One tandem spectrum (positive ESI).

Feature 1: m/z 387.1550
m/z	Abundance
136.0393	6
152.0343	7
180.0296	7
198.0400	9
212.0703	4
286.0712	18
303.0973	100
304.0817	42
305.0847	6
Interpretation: Likely formula C20H22N2O6 ([M+H]+, ion C20H23N2O6+). Estimated probability 0.80. RT = 7.4 min.
Annotated peaks: 136.0393: C7H6NO2+; 152.0343: C7H6NO3+; 180.0296: C8H6NO4+; 198.0400: C8H8NO5+; 212.0703: C13H10NO2+; 286.0712: C15H12NO5+; 303.0973: C15H15N2O5+; 304.0817: C15H14NO6+

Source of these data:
Sample origin: Talaromyces amestolkiae
Instrument: impact II
Preparation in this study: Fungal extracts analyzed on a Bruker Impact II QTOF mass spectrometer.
This injection: material: fungal extract
Project: Set of Amazonian fungal strains part 3
Repository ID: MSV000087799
